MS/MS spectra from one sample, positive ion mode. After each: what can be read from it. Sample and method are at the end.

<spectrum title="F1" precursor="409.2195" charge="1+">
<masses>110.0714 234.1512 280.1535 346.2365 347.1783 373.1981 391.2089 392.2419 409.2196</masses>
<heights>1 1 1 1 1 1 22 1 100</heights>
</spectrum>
Best ion formula, uncertain: C20H34NaO7+. RT 453 s. CE 32.

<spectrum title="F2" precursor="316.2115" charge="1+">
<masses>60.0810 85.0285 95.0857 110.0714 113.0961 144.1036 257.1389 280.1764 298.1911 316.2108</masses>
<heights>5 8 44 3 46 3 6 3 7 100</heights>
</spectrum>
Likely formula C16H29NO5 ([M+H]+, ion C16H30NO5+). RT 453 s. CE 32.

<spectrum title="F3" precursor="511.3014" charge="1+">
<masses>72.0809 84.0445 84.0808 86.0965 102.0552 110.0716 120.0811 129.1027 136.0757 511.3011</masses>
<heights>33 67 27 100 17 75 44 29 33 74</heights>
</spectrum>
Small ions: 120.0811 C8H10N+, 110.0716 C5H8N3+, 86.0965 C5H12N+, 84.0445 C4H6NO+, 72.0809 C4H10N+. Often a marker: 120.0811 (phenylalanine immonium), 110.0716 (histidine immonium), 86.0965 (leucine or isoleucine immonium); isomers are possible. The spectrum may be mixed. RT 453 s. CE 32.

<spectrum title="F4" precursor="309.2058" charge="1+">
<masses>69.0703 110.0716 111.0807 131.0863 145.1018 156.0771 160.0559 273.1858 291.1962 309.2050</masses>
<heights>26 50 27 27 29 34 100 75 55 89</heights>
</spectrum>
Mass differences fit H2O to 291.1962, 2 H2O to 273.1858. Small ions: 145.1018 C11H13+, 111.0807 C7H11O+, 110.0716 C5H8N3+, 69.0703 C5H9+. Often a marker: 110.0716 (histidine immonium); isomers are possible. RT 454 s. CE 32.

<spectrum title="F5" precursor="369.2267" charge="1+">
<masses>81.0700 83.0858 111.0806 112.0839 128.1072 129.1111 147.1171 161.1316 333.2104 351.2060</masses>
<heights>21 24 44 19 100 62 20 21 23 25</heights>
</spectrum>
Small ions: 147.1171 C11H15+, 128.1072 C7H14NO+, 111.0806 C7H11O+, 83.0858 C6H11+, 81.0700 C6H9+. RT 454 s. CE 32.

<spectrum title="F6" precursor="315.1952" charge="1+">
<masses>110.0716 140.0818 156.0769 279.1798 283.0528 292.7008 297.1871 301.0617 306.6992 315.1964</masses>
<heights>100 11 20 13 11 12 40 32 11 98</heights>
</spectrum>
Composition C20H27O3+; not identified further. A better scan would help confirm this. RT 455 s. CE 32.

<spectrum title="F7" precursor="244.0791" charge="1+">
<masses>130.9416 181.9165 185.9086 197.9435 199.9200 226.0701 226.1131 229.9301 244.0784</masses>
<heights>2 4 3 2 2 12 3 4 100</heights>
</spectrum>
Best ion formula, uncertain: C8H15NNaO6+. RT 456 s. CE 32.

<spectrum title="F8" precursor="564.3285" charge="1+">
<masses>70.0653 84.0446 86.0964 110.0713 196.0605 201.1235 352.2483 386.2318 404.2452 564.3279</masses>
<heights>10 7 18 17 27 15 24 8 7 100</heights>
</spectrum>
Ranked ion formulas (unconfirmed): C29H46N3O8+ (97% of fragment height). The first would be C29H45N3O8 as [M+H]+. Small ions: 110.0713 C5H8N3+, 86.0964 C5H12N+, 84.0446 C4H6NO+, 70.0653 C4H8N+. Often a marker: 110.0713 (histidine immonium), 86.0964 (leucine or isoleucine immonium), 84.0446 (glutamate or glutamine fragment); isomers are possible. RT 456 s. CE 32.

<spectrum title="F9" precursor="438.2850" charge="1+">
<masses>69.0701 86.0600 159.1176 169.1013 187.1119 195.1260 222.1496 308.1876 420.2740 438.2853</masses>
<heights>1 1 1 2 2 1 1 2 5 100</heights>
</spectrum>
Best ion formula, uncertain: C24H40NO6+. RT 457 s. CE 32.

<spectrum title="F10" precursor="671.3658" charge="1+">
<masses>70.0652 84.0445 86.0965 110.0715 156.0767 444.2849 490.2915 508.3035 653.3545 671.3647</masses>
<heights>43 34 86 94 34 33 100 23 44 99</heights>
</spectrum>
Ranked ion formulas (unconfirmed): C35H51N4O9+ (93% of fragment height). Mass differences fit H2O to 653.3545. Small ions: 156.0767 C6H10N3O2+, 110.0715 C5H8N3+, 86.0965 C5H12N+, 84.0445 C4H6NO+, 70.0652 C4H8N+. Often a marker: 110.0715 (histidine immonium), 86.0965 (leucine or isoleucine immonium), 84.0445 (glutamate or glutamine fragment); isomers are possible. The spectrum may be mixed. RT 458 s. CE 32.

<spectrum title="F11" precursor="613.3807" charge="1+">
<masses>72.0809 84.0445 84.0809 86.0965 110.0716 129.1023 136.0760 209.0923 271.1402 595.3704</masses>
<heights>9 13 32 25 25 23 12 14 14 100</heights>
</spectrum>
Ranked ion formulas (unconfirmed): C30H53N4O9+ (93% of fragment height); C29H50N8NaO5+ (97% of fragment height). The first would be C30H52N4O9 as [M+H]+. Mass differences fit H2O to 595.3704. Small ions: 129.1023 C6H13N2O+, 110.0716 C5H8N3+, 86.0965 C5H12N+, 84.0809 C5H10N+, 84.0445 C4H6NO+. Often a marker: 110.0716 (histidine immonium), 86.0965 (leucine or isoleucine immonium), 84.0809 (lysine or pipecolate immonium); isomers are possible. The spectrum may be mixed. RT 459 s. CE 32.

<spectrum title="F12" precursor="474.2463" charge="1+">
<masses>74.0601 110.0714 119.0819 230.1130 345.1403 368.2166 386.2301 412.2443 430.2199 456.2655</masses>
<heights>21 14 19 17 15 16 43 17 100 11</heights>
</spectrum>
Best ion formula, uncertain: C24H37NNaO7+. This ion alone may not settle the call. RT 459 s. CE 32.

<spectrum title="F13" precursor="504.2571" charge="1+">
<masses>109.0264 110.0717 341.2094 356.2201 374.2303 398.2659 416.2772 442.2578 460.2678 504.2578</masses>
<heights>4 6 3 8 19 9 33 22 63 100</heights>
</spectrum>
Likely formula C25H39NO8 ([M+Na]+, ion C25H39NNaO8+). This ion alone may not settle the call. RT 460 s. CE 32.

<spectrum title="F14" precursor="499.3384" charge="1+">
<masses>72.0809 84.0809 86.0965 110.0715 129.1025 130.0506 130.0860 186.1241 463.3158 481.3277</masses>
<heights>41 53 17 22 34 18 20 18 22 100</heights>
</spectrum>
Likely formula C26H46N2O7 ([M+H]+, ion C26H47N2O7+). RT 460 s. CE 32.

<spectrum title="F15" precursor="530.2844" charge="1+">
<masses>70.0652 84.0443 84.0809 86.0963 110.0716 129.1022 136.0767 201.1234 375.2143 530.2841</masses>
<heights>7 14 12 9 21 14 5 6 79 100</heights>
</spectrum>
Ranked ion formulas (unconfirmed): C26H41N3NaO7+ (90% of fragment height). Small ions: 129.1022 C6H13N2O+, 110.0716 C5H8N3+, 86.0963 C5H12N+, 84.0809 C5H10N+, 84.0443 C4H6NO+. Often a marker: 110.0716 (histidine immonium), 84.0443 (glutamate or glutamine fragment); isomers are possible. RT 460 s. CE 32.

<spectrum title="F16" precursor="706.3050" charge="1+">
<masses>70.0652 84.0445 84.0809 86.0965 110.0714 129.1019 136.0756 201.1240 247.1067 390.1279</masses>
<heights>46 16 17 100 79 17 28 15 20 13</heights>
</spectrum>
Small ions: 136.0756 C8H10NO+, 110.0714 C5H8N3+, 86.0965 C5H12N+, 84.0809 C5H10N+, 70.0652 C4H8N+. Often a marker: 136.0756 (tyrosine immonium), 110.0714 (histidine immonium), 86.0965 (leucine or isoleucine immonium); isomers are possible. RT 460 s. CE 32.

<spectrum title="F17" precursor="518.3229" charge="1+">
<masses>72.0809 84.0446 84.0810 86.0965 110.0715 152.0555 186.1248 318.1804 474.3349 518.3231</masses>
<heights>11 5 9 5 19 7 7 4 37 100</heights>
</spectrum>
Ranked ion formulas (unconfirmed): C28H44N3O6+ (92% of fragment height). Mass differences fit CO2 to 474.3349. Small ions: 110.0715 C5H8N3+, 86.0965 C5H12N+, 84.0810 C5H10N+, 84.0446 C4H6NO+, 72.0809 C4H10N+. Often a marker: 110.0715 (histidine immonium), 84.0810 (lysine or pipecolate immonium); isomers are possible. RT 461 s. CE 32.

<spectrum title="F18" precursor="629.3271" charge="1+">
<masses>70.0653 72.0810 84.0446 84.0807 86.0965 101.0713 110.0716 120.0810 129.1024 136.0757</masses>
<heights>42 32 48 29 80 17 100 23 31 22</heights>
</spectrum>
Small ions: 110.0716 C5H8N3+, 86.0965 C5H12N+, 84.0446 C4H6NO+, 72.0810 C4H10N+, 70.0653 C4H8N+. Often a marker: 110.0716 (histidine immonium), 86.0965 (leucine or isoleucine immonium), 84.0446 (glutamate or glutamine fragment); isomers are possible. RT 461 s. CE 32.

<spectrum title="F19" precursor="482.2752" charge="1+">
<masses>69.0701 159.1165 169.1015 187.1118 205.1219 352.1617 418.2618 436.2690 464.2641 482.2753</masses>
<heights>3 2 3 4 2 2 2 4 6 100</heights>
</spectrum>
Likely formula C25H39NO8 ([M+H]+, ion C25H40NO8+). RT 461 s. CE 32.

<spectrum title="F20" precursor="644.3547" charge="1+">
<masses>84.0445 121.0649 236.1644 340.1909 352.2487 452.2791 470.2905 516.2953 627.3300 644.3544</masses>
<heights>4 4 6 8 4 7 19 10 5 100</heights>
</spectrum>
Likely formula C34H49N3O9 ([M+H]+, ion C34H50N3O9+). RT 462 s. CE 32.

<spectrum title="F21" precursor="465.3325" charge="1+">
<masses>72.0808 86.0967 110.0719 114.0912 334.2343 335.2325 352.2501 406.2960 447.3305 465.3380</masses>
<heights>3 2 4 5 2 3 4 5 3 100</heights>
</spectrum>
Ranked ion formulas (unconfirmed): C26H45N2O5+ (52% of fragment height). Small ions: 114.0912 C6H12NO+, 86.0967 C5H12N+, 72.0808 C4H10N+. Often a marker: 86.0967 (leucine or isoleucine immonium); isomers are possible. RT 462 s. CE 32.

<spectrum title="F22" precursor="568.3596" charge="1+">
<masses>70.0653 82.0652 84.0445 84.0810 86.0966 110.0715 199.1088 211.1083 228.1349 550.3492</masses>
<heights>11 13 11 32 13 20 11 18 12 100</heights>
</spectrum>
Mass differences fit H2O to 550.3492. Small ions: 110.0715 C5H8N3+, 86.0966 C5H12N+, 84.0810 C5H10N+, 84.0445 C4H6NO+, 82.0652 C5H8N+. Often a marker: 110.0715 (histidine immonium), 84.0810 (lysine or pipecolate immonium); isomers are possible. RT 462 s. CE 32.

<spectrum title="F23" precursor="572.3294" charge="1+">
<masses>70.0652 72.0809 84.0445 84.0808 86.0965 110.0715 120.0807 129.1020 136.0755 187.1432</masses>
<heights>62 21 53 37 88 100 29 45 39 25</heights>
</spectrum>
Small ions: 129.1020 C6H13N2O+, 110.0715 C5H8N3+, 86.0965 C5H12N+, 84.0445 C4H6NO+, 70.0652 C4H8N+. Often a marker: 110.0715 (histidine immonium), 86.0965 (leucine or isoleucine immonium), 84.0445 (glutamate or glutamine fragment); isomers are possible. The spectrum may be mixed. RT 462 s. CE 32.

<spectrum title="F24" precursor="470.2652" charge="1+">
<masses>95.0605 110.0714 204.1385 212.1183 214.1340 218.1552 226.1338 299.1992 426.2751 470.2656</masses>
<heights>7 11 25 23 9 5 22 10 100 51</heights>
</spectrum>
Best ion formula, uncertain: C26H36N3O5+. RT 463 s. CE 32.

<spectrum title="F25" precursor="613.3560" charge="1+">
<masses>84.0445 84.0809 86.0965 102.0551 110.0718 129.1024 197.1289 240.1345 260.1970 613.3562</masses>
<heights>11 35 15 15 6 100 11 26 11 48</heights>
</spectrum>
Likely formula C28H48N6O9 ([M+H]+, ion C28H49N6O9+). RT 463 s. CE 32.

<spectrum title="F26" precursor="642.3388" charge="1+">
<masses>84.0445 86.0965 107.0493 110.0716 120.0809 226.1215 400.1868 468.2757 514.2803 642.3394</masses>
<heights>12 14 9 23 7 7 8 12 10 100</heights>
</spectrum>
Ranked ion formulas (unconfirmed): C34H48N3O9+ (91% of fragment height). The first would be C34H47N3O9 as [M+H]+. Small ions: 120.0809 C8H10N+, 110.0716 C5H8N3+, 107.0493 C7H7O+, 86.0965 C5H12N+, 84.0445 C4H6NO+. Often a marker: 120.0809 (phenylalanine immonium), 110.0716 (histidine immonium), 86.0965 (leucine or isoleucine immonium); isomers are possible. The spectrum may be mixed. RT 463 s. CE 32.

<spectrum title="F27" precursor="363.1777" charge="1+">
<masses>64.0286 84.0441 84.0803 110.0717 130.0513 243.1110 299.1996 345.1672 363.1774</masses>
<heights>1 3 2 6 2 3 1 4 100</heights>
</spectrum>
Ranked ion formulas (unconfirmed): C16H23N6O4+ (72% of fragment height). The first would be C16H22N6O4 as [M+H]+. Mass differences fit H2O to 345.1672. Small ions: 110.0717 C5H8N3+, 84.0803 C5H10N+, 84.0441 C4H6NO+. Often a marker: 110.0717 (histidine immonium), 84.0803 (lysine or pipecolate immonium), 84.0441 (glutamate or glutamine fragment); isomers are possible. RT 463 s. CE 32.

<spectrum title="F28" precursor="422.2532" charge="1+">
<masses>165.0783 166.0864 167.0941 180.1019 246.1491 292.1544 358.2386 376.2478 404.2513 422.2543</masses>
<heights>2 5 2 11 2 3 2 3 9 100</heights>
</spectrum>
Best ion formula, uncertain: C23H36NO6+. RT 465 s. CE 32.

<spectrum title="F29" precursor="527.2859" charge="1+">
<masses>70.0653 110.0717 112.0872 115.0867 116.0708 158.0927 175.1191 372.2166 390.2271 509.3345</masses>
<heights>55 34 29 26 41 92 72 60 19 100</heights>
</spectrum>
Small ions: 158.0927 C6H12N3O2+, 116.0708 C5H10NO2+, 112.0872 C5H10N3+, 110.0717 C5H8N3+, 70.0653 C4H8N+. Often a marker: 110.0717 (histidine immonium), 70.0653 (proline immonium); isomers are possible. RT 465 s. CE 32.

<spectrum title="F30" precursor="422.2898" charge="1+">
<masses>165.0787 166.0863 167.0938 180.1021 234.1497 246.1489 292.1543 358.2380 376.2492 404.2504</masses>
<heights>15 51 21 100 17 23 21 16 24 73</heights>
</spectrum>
Best ion formula, uncertain: C24H40NO5+. A better scan would help confirm this. The spectrum may be mixed. RT 465 s. CE 32.

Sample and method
Organism: Homo sapiens
MS platform: Thermo Q Exactive HF-X Orbitrap
Run details: material: seminal plasma; birth outcome: Not-live birth; clinical group: low semen quality; seminal quality: LSQ; chromatography: Reversed phase; Acquity UPLC HSS T3 C18 (100 x 2.1mm, 1.8um)
Dataset: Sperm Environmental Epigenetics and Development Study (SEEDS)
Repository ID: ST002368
